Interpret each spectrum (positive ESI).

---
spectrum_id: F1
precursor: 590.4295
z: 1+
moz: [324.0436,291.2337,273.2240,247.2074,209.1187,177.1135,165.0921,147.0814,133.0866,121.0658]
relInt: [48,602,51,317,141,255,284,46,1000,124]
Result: Tentatively CCCCCCCCCc1ccc(OCCOCCOCCOCCOCCOCCOCCOCCO)cc1 or a related isomer (C31H56O9, [M+NH4]+). Confidence 0.52. Eluted at 5.8 min.
Possible structures for C31H56O9 [M+NH4]+ (probability): CCCCCCCCCc1ccc(OCCOCCOCCOCCOCCOCCOCCOCCO)cc1 29% | CCC(C)CCC(CC)c1ccc(OCCOCCOCCOCCOCCOCCOCCOCCO)cc1 4% | CCCCCCC(C)(C)c1ccc(OCCOCCOCCOCCOCCOCCOCCOCCO)cc1 4% | CCCCC(CCCC)c1ccc(OCCOCCOCCOCCOCCOCCOCCOCCO)cc1 3% | something else 60%

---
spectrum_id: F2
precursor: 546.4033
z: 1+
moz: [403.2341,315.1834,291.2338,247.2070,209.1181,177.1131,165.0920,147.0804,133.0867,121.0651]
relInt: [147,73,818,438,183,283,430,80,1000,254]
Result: Tentatively CCCCCCCCCc1ccc(OCCOCCOCCOCCOCCOCCOCCO)cc1 or a related isomer (C29H52O8, [M+NH4]+). Confidence 0.51. Eluted at 6.0 min.
Possible structures for C29H52O8 [M+NH4]+ (probability): CCCCCCCCCc1ccc(OCCOCCOCCOCCOCCOCCOCCO)cc1 21% | CCCCCCC(C)(C)c1ccc(OCCOCCOCCOCCOCCOCCOCCO)cc1 17% | something else 62%

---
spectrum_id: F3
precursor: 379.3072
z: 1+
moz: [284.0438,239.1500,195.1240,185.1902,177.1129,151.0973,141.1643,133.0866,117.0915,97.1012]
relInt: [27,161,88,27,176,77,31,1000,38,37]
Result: Tentatively 2-[2-[2-[2-(2-decoxyethoxy)ethoxy]ethoxy]ethoxy]ethanol, CCCCCCCCCCOCCOCCOCCOCCOCCO or a related isomer (C20H42O6, [M+H]+). Likely class: Organooxygen compounds. Confidence 0.58. Eluted at 6.3 min.
Possible structures for C20H42O6 [M+H]+ (probability): 2-[2-[2-[2-(2-decoxyethoxy)ethoxy]ethoxy]ethoxy]ethanol, CCCCCCCCCCOCCOCCOCCOCCOCCO 58% | CCCCCCC(C)CCOCCOCCOCCOCCOCCO 3% | CCCCCC(C)CCCOCCOCCOCCOCCOCCO 3% | something else 36%

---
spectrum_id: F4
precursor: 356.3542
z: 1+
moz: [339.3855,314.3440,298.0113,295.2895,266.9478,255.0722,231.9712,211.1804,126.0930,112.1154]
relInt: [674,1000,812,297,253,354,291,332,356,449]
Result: Losses from the precursor: C2H2O to 314.3440. Composition C22H46NO2+; not identified further. Much of the strong signal is not assigned to this ion. Eluted at 5.7 min.

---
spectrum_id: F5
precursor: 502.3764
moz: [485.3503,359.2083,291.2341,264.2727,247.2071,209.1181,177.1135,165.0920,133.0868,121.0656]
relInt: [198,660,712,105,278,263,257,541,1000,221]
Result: Losses from the precursor: NH3 to 485.3503. Fragments: 359.2083 C18H31O7+, 165.0920 C10H13O2+. Tentatively CCCCCCCCCc1ccc(OCCOCCOCCOCCOCCOCCO)cc1 or a related isomer (C27H48O7, [M+NH4]+). Confidence 0.52. Eluted at 6.1 min.
Possible structures for C27H48O7 [M+NH4]+ (probability): CCCCCCCCCc1ccc(OCCOCCOCCOCCOCCOCCO)cc1 37% | CCCCCCC(C)(C)c1ccc(OCCOCCOCCOCCOCCOCCO)cc1 29% | CCC(C)CCC(CC)c1ccc(OCCOCCOCCOCCOCCOCCO)cc1 4% | something else 30%

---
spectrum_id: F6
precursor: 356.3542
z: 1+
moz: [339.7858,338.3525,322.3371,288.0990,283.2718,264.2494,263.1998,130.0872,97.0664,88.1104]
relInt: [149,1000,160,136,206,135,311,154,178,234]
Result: Ion formula probably C22H46NO2+. Much of the strong signal is not assigned to this ion. Eluted at 6.1 min.

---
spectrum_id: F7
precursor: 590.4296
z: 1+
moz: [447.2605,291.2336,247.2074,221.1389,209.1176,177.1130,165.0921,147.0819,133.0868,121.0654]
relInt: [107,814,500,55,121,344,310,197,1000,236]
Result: Tentatively CCCCCCCCCc1ccc(OCCOCCOCCOCCOCCOCCOCCOCCO)cc1 or a related isomer (C31H56O9, [M+NH4]+). Confidence 0.52. Eluted at 6.0 min.
Possible structures for C31H56O9 [M+NH4]+ (probability): CCCCCCCCCc1ccc(OCCOCCOCCOCCOCCOCCOCCOCCO)cc1 29% | CCC(C)CCC(CC)c1ccc(OCCOCCOCCOCCOCCOCCOCCOCCO)cc1 4% | CCCCCCC(C)(C)c1ccc(OCCOCCOCCOCCOCCOCCOCCOCCO)cc1 4% | CCCCC(CCCC)c1ccc(OCCOCCOCCOCCOCCOCCOCCOCCO)cc1 3% | something else 60%

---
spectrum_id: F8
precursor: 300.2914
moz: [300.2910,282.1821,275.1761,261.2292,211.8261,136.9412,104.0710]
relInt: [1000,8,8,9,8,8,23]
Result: Composition C18H38NO2+; not identified further. Eluted at 6.3 min.

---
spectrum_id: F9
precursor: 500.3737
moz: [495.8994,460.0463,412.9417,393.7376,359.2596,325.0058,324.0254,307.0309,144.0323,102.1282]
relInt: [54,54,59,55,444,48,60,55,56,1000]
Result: By mass alone: 102.1282 C6H16N+. Tentative formulas, best first: C31H50NO4+ 0.10. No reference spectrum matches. Eluted at 6.1 min.

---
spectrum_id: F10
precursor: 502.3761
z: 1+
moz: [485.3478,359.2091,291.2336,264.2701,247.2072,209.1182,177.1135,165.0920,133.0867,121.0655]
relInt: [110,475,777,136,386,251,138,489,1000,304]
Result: Tentatively CCCCCCCCCc1ccc(OCCOCCOCCOCCOCCOCCO)cc1 or a related isomer (C27H48O7, [M+NH4]+). Likely class: Benzene and substituted derivatives. Confidence 0.51. Eluted at 5.8 min.
Possible structures for C27H48O7 [M+NH4]+ (probability): CCCCCCCCCc1ccc(OCCOCCOCCOCCOCCOCCO)cc1 37% | CCCCCCC(C)(C)c1ccc(OCCOCCOCCOCCOCCOCCO)cc1 29% | CCC(C)CCC(CC)c1ccc(OCCOCCOCCOCCOCCOCCO)cc1 4% | something else 30%

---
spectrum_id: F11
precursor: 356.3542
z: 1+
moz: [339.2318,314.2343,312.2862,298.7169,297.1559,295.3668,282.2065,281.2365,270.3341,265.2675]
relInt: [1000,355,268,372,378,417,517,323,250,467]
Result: Ion formula probably C22H46NO2+. Much of the strong signal is not assigned to this ion. Eluted at 6.3 min.

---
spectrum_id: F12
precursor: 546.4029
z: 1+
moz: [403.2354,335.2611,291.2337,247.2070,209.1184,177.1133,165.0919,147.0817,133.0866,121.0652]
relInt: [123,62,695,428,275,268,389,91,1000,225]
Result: Tentatively CCCCCCCCCc1ccc(OCCOCCOCCOCCOCCOCCOCCO)cc1 or a related isomer (C29H52O8, [M+NH4]+). Confidence 0.51. Eluted at 6.2 min.
Possible structures for C29H52O8 [M+NH4]+ (probability): CCCCCCCCCc1ccc(OCCOCCOCCOCCOCCOCCOCCO)cc1 21% | CCCCCCC(C)(C)c1ccc(OCCOCCOCCOCCOCCOCCOCCO)cc1 17% | something else 62%

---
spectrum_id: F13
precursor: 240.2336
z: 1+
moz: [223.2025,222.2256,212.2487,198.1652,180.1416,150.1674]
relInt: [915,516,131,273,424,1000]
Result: Ion formula probably C15H30NO+. This scan alone may not settle the call. Much of the strong signal is not assigned to this ion. Eluted at 5.7 min.

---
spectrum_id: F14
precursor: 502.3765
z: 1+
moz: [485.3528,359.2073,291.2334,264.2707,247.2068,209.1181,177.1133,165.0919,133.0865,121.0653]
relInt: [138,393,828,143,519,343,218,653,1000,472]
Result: Assigned ions: 359.2073 C18H31O7+, 247.2068 C17H27O+, 165.0919 C10H13O2+, 121.0653 C8H9O+. Tentatively CCCCCCCCCc1ccc(OCCOCCOCCOCCOCCOCCO)cc1 or a related isomer (C27H48O7, [M+NH4]+). Likely class: Benzene and substituted derivatives. Confidence 0.51. Eluted at 6.0 min.
Possible structures for C27H48O7 [M+NH4]+ (probability): CCCCCCCCCc1ccc(OCCOCCOCCOCCOCCOCCO)cc1 37% | CCCCCCC(C)(C)c1ccc(OCCOCCOCCOCCOCCOCCO)cc1 29% | CCC(C)CCC(CC)c1ccc(OCCOCCOCCOCCOCCOCCO)cc1 4% | something else 30%

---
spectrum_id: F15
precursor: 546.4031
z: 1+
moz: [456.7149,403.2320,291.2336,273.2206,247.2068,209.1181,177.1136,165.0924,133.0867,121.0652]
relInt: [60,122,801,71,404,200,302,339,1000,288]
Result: Tentatively CCCCCCCCCc1ccc(OCCOCCOCCOCCOCCOCCOCCO)cc1 or a related isomer (C29H52O8, [M+NH4]+). Confidence 0.51. Eluted at 5.7 min.
Possible structures for C29H52O8 [M+NH4]+ (probability): CCCCCCCCCc1ccc(OCCOCCOCCOCCOCCOCCOCCO)cc1 21% | CCCCCCC(C)(C)c1ccc(OCCOCCOCCOCCOCCOCCOCCO)cc1 17% | something else 62%

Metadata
Source: Homo sapiens
Mass spectrometer: LTQ Orbitrap Velos
Preparation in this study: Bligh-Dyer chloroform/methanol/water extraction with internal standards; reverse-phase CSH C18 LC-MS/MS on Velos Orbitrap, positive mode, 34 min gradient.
Material: cells
Strain: HEK293T
Time: 48 h
Data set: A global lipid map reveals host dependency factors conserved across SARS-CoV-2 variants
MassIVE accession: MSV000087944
